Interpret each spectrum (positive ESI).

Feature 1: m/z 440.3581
peaks = [(89.0597, 1000, "C4H9O2+"), (133.0860, 650, "C6H13O3+"), (423.3321, 274, "C22H47O7+ loss of NH3"), (71.0857, 237, "C5H11+"), (85.1012, 232, "C6H13+"), (177.1122, 224, "C8H17O4+"), (283.1762, 175), (57.0702, 163, "C4H9+"), (184.0732, 130), (229.2166, 99, "C14H29O2+"), (73.0649, 74, "C4H9O+"), (273.2422, 56), (141.1634, 55, "C10H21+"), (92.0815, 50)]
ID: [M+NH4]+ of C22H46O7; a weak lead is CCCCCCCCCCOCCOCCOCCOCCOCCOCCO or something close to it. (p = 0.64). RT 14.9 min.
Candidates for C22H46O7 [M+NH4]+, with the chance of each: 64% CCCCCCCCCCOCCOCCOCCOCCOCCOCCO | 6% CC(C)CCCCCCCOCCOCCOCCOCCOCCOCCO | 30% other

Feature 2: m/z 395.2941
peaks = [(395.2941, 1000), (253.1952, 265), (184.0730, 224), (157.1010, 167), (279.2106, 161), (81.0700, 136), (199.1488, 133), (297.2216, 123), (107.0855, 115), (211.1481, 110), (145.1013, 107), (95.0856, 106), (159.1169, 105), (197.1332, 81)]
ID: Low-mass fragments fit 159.1169 C12H15+, 157.1010 C12H13+, 145.1013 C11H13+, 107.0855 C8H11+, 95.0856 C7H11+, 81.0700 C6H9+. RT 14.9 min.

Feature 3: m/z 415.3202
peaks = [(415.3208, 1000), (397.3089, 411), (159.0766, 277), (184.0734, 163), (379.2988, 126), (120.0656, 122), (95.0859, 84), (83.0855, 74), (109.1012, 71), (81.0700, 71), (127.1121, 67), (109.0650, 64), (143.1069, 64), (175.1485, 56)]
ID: Neutral losses: H2O to 397.3089, 2 H2O to 379.2988. Low-mass fragments fit 159.0766 C6H11N2O3+, 143.1069 C8H15O2+, 127.1121 C8H15O+, 120.0656 C4H10NO3+, 109.1012 C8H13+, 109.0650 C7H9O+, 95.0859 C7H11+, 83.0855 C6H11+, 81.0700 C6H9+. RT 15.0 min.

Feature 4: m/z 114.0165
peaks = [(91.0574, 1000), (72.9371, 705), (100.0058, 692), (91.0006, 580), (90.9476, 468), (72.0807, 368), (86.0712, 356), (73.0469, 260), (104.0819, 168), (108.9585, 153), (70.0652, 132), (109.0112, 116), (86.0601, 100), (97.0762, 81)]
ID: Unknown. RT 15.0 min.

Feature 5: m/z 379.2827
peaks = [(287.2368, 1000, "C20H31O+ loss of C3H8O3"), (379.2854, 720, "precursor"), (269.2261, 558, "C20H29+ loss of C3H10O4"), (203.1796, 349, "C15H23+ loss of C8H16O4"), (245.2257, 246, "C18H29+ loss of C5H10O4"), (184.0732, 234, "C9H12O4+•"), (259.2420, 202, "C19H31+ loss of C4H8O4"), (305.2484, 187, "C20H33O2+ loss of C3H6O2"), (81.0699, 179, "C6H9+"), (121.1012, 177, "C9H13+"), (185.1326, 160, "C14H17+ loss of C9H22O4"), (361.2793, 149), (133.1012, 147, "C10H13+"), (95.0854, 145, "C7H11+")]
ID: C23H39O4+; most likely C23H38O4 as [M+H]+. No structure assigned. Likely class: Glycerolipids. (p = 0.98). RT 15.1 min.

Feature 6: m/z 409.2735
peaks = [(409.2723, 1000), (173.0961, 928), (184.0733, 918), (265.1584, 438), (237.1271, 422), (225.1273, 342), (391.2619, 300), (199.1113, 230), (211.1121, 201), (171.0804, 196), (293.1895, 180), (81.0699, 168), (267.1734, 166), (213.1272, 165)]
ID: Low-mass fragments fit 81.0699 C6H9+. RT 15.2 min.

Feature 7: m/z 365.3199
peaks = [(365.3201, 1000, "precursor"), (157.1013, 192, "C12H13+"), (81.0699, 164, "C6H9+"), (211.1484, 85, "C16H19+ loss of C11H22"), (253.1953, 60, "C19H25+ loss of C8H16"), (225.1637, 56, "C17H21+ loss of C10H20"), (171.1172, 50, "C13H15+ loss of C14H26"), (197.1321, 49, "C15H17+ loss of C12H24"), (183.1171, 49, "C14H15+ loss of C13H26"), (239.1798, 45, "C18H23+ loss of C9H18"), (83.0854, 38, "C6H11+"), (199.1478, 36, "C15H19+ loss of C12H22"), (97.1012, 32, "C7H13+"), (95.0855, 28, "C7H11+")]
ID: Tentative composition C27H41+. Possibly formed in the source. (p = 0.67). RT 15.2 min.

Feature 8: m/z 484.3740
peaks = [(87.0553, 1000, "C3H7N2O+"), (353.2786, 268, "C20H37N2O3+ loss of C6H13NO2"), (239.2374, 231, "C16H31O+"), (421.3421, 140, "C25H45N2O3+ loss of CH5NO2"), (183.1129, 132, "C9H15N2O2+"), (86.0963, 126, "C5H12N+"), (132.1021, 89, "C6H14NO2+"), (71.0857, 66, "C5H11+"), (115.0507, 59, "C4H7N2O2+"), (57.0701, 53, "C4H9+"), (95.0856, 46, "C7H11+"), (325.2853, 42, "C19H37N2O2+ loss of C7H13NO3"), (193.2473, 42), (83.0858, 41, "C6H11+")]
ID: C26H50N3O5+; most likely C26H49N3O5 as [M+H]+. No structure assigned. (p = 0.76). RT 15.3 min.
Candidates for C26H49N3O5 [M+H]+, with the chance of each: 9% CCCCCCCCCCCCCCCC(=O)NC(CC(N)=O)C(=O)NC(CC(C)C)C(=O)O (in silico) | 3% CC(C)CCCCCCCCCCCCC(=O)NC(CC(N)=O)C(=O)NC(CC(C)C)C(=O)O (in silico) | 3% CCCCCCCCCCCCCCCC(=O)NC(CC(N)=O)C(=O)NC(C(=O)O)C(C)CC (in silico) | 85% other

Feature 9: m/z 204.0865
peaks = [(138.0551, 1000, "C7H8NO2+ loss of CH6O3"), (126.0549, 601, "C6H8NO2+ loss of C2H6O3"), (112.9668, 421), (144.0659, 336, "C6H10NO3+ loss of C2H4O2"), (168.0657, 229, "C8H10NO3+ loss of 2 H2O"), (130.9774, 205), (204.0861, 165, "precursor"), (186.0761, 142, "C8H12NO4+ loss of H2O"), (84.0444, 128, "C4H6NO+ loss of C4H8O4"), (98.0598, 70, "C5H8NO+ loss of C3H6O4"), (153.9933, 55), (144.0768, 48), (163.0981, 47), (111.9683, 47)]
ID: [M+H-H2O]+ of C8H15NO6; probably N-acetylglucosamine, CC(=O)NC1C(O)OC(CO)C(O)C1O or a near isomer. (p = 0.75). RT 15.3 min.
Candidates for C8H15NO6 [M+H-H2O]+, with the chance of each: 22% N-acetylglucosamine, CC(=O)NC1C(O)OC(CO)C(O)C1O | 5% N-Acetyl-D-Mannosamine, CC(=O)NC(C=O)C(O)C(O)C(O)CO | 73% other

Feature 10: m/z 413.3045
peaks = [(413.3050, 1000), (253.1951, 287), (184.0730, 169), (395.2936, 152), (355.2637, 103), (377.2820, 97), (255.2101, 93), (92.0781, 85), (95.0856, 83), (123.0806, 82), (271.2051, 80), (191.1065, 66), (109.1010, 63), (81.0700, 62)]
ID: Neutral losses: H2O to 395.2936. Low-mass fragments fit 123.0806 C8H11O+, 109.1010 C8H13+, 95.0856 C7H11+, 81.0700 C6H9+. RT 15.3 min.

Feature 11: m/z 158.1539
peaks = [(158.1540, 1000, "precursor"), (102.0914, 231, "C5H12NO+ loss of C4H8"), (115.9640, 66), (57.0702, 63, "C4H9+ loss of C5H11NO"), (117.9591, 44), (116.9682, 38), (116.9610, 36), (135.9705, 33), (74.9374, 27), (133.9751, 22), (79.9376, 20), (76.9331, 20), (75.9354, 18), (51.9091, 16)]
ID: C9H20NO+; most likely C9H19NO as [M+H]+. No structure assigned. (p = 0.87). RT 15.3 min.
Candidates for C9H19NO [M+H]+, with the chance of each: 18% N,N-dibutylformamide, CCCCN(C=O)CCCC | 5% N-(2-methylpropyl)pentanamide, CCCCC(=O)NCC(C)C | 77% other

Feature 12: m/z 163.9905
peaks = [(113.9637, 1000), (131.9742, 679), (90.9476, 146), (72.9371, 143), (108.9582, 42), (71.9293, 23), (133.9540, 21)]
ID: Reads as inorganic or metal-containing ion. (p = 0.80). RT 15.3 min.

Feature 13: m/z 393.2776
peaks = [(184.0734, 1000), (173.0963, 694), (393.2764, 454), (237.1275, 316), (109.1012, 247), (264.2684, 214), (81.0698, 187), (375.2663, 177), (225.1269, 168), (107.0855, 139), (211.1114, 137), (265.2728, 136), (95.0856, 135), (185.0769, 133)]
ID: Neutral losses: H2O to 375.2663. Candidate ion formulas, none certain: C19H41N2O4S+ 0.68. Top candidate: [M+H]+ of C19H40N2O4S. Assuming C19H41N2O4S+: fragments: 375.2663 C19H39N2O3S+, 264.2684 C18H34N+, 237.1275 C9H21N2O3S+, 225.1269 C8H21N2O3S+, 173.0963 C12H13O+, 109.1012 C8H13+, 107.0855 C8H11+, 95.0856 C7H11+, 81.0698 C6H9+. RT 15.4 min.

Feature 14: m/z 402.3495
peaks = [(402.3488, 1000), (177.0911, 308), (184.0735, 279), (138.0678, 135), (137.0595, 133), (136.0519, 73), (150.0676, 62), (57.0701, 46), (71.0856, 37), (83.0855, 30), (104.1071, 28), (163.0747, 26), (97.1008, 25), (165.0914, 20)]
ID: Low-mass fragments fit 165.0914 C10H13O2+, 104.1071 C5H14NO+, 97.1008 C7H13+, 83.0855 C6H11+, 71.0856 C5H11+, 57.0701 C4H9+. RT 15.4 min.

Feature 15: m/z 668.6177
peaks = [(283.2630, 1000, "C18H35O2+"), (311.2943, 994, "C20H39O2+"), (668.6188, 524, "precursor"), (92.0790, 61), (311.3312, 39), (184.0737, 25), (236.8374, 21), (497.7522, 21)]
ID: Tentative composition C41H82NO5+. (p = 0.74). RT 15.5 min.

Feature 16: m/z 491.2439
peaks = [(491.2442, 1000, "precursor"), (476.2206, 785, "C30H28N4O2+•"), (251.1177, 396, "C16H15N2O+"), (461.1966, 342, "C29H25N4O2+ loss of C2H6"), (473.3214, 235), (463.2122, 151, "C29H27N4O2+ loss of C2H4"), (455.3118, 146), (474.2166, 78, "C31H28N3O2+ loss of NH3"), (165.0919, 63, "C10H13O2+"), (448.1898, 43), (52.9131, 38), (92.0794, 36), (475.2144, 29), (184.0735, 28)]
ID: Tentative composition C31H31N4O2+. (p = 0.84). RT 15.5 min.

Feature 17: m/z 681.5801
peaks = [(367.3357, 1000, "C27H43+"), (385.3467, 897, "C27H45O+"), (279.2319, 370, "C18H31O2+"), (159.1172, 191, "C12H15+"), (81.0701, 168, "C6H9+"), (184.0739, 119, "C9H12O4+•"), (133.1012, 114, "C10H13+"), (147.1164, 105, "C11H15+"), (123.1169, 100, "C9H15+"), (99.0808, 98, "C6H11O+"), (241.1962, 85), (95.0854, 84, "C7H11+"), (514.2797, 83), (232.1643, 82)]
ID: Tentative composition C45H77O4+. (p = 0.51). RT 15.5 min.

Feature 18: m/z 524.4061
peaks = [(116.0706, 1000, "C5H10NO2+"), (184.0734, 952, "C5H15NO4P+"), (86.0964, 720, "C5H12N+"), (104.1070, 425, "C5H14NO+"), (70.0651, 112, "C4H8N+"), (506.3604, 58), (229.1548, 43), (69.0703, 23), (376.6930, 22), (57.0703, 22), (411.3948, 22), (485.5497, 21)]
ID: C27H59NO6P+; most likely C27H58NO6P as [M+H]+. No structure assigned. (p = 0.76). RT 15.6 min.
Candidates for C27H58NO6P [M+H]+, with the chance of each: 36% Edelfosine, CCCCCCCCCCCCCCCCCCOCC(COP(=O)([O-])OCC[N+](C)(C)C)OC | 64% other

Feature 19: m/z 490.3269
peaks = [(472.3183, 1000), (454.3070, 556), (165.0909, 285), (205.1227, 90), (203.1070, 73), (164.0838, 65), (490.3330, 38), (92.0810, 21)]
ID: Neutral losses: 2 H2O to 454.3070. Candidate ion formulas, none certain: C27H44N3O5+ 0.88. Top candidate: [M+H]+ of C27H43N3O5. Assuming C27H44N3O5+: fragment formulas: 472.3183 C27H42N3O4+, 454.3070 C27H40N3O3+, 205.1227 C13H17O2+, 203.1070 C13H15O2+, 165.0909 C10H13O2+. RT 15.6 min.

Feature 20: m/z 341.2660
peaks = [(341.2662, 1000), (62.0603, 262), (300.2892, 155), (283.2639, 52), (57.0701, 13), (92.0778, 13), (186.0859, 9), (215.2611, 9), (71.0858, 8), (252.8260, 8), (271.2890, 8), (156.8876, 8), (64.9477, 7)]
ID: The ion is C18H38NaO4+. Another ion of the same compound would help confirm this. RT 15.6 min.

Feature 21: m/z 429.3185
peaks = [(429.3183, 1000, "precursor"), (165.0910, 534, "C10H13O2+"), (163.1118, 107, "C11H15O+"), (205.1224, 71), (71.0856, 68, "C5H11+"), (57.0702, 60, "C4H9+"), (191.1067, 60), (219.1381, 53), (177.0911, 46), (149.0966, 41, "C10H13O+"), (85.1011, 33, "C6H13+"), (175.1115, 28, "C12H15O+"), (81.0700, 26, "C6H9+"), (289.2156, 22)]
ID: [M+Na]+ of C22H46O6; a weak lead is Laureth-5, CCCCCCCCCCCCOCCOCCOCCOCCOCCO or something close to it. Another ion of the same compound would help confirm this. (p = 0.53). RT 15.6 min.

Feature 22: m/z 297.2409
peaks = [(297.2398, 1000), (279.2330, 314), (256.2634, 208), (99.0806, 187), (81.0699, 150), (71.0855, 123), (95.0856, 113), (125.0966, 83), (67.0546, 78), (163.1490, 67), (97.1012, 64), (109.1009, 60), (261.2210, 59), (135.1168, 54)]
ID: Neutral losses: 2 H2O to 261.2210. Low-mass fragments fit 135.1168 C10H15+, 109.1009 C8H13+, 99.0806 C6H11O+, 97.1012 C7H13+, 95.0856 C7H11+, 81.0699 C6H9+, 71.0855 C5H11+, 67.0546 C5H7+. RT 15.7 min.

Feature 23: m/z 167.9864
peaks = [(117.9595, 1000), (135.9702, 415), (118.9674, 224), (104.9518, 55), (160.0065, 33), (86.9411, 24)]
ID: Reads as inorganic or metal-containing ion. (p = 0.80). RT 15.7 min.

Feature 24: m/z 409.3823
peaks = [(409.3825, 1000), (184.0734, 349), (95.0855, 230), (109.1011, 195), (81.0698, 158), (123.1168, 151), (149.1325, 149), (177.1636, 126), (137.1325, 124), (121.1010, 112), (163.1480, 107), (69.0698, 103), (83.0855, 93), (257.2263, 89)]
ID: Low-mass fragments fit 163.1480 C12H19+, 149.1325 C11H17+, 137.1325 C10H17+, 123.1168 C9H15+, 121.1010 C9H13+, 109.1011 C8H13+, 95.0855 C7H11+, 83.0855 C6H11+, 81.0698 C6H9+, 69.0698 C5H9+. RT 15.8 min.

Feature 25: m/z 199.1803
peaks = [(74.0964, 1000, "C4H12N+ loss of C7H11NO"), (199.1804, 872, "precursor"), (100.0758, 274, "C5H10NO+ loss of C6H13N"), (158.1537, 219, "C9H20NO+ loss of C2H3N"), (181.1155, 86), (134.9722, 50), (115.9642, 38), (52.9804, 33), (50.9038, 30)]
ID: C11H23N2O+; most likely C11H22N2O as [M+H]+. No structure assigned. (p = 0.83). RT 15.8 min.
Candidates for C11H22N2O [M+H]+, with the chance of each: 19% 3-cyclohexyl-1,1-diethylurea, CCN(CC)C(=O)NC1CCCCC1 | 81% other

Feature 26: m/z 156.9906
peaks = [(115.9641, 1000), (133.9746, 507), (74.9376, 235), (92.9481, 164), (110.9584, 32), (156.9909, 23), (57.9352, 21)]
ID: Reads as inorganic or metal-containing ion. (p = 0.80). RT 15.8 min.

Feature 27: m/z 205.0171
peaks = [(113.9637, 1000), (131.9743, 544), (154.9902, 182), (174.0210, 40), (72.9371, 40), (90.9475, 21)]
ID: Reads as inorganic or metal-containing ion. (p = 0.80). RT 15.8 min.

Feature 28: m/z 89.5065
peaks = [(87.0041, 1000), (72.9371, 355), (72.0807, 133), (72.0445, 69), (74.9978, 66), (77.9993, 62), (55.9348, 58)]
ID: No confident match or formula. RT 15.9 min.

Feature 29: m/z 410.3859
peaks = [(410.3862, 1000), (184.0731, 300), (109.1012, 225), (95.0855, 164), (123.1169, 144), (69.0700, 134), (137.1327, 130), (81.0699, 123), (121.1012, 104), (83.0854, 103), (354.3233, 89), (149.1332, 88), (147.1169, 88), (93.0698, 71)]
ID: Neutral losses: C4H8 to 354.3233. Low-mass fragments fit 147.1169 C11H15+, 137.1327 C10H17+, 123.1169 C9H15+, 121.1012 C9H13+, 109.1012 C8H13+, 95.0855 C7H11+, 93.0698 C7H9+, 83.0854 C6H11+, 81.0699 C6H9+, 69.0700 C5H9+. RT 15.9 min.

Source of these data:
Source: Homo sapiens
Material: meconium
Method: LC-MS/MS positive, data-dependent MS2 setting IE1
Title: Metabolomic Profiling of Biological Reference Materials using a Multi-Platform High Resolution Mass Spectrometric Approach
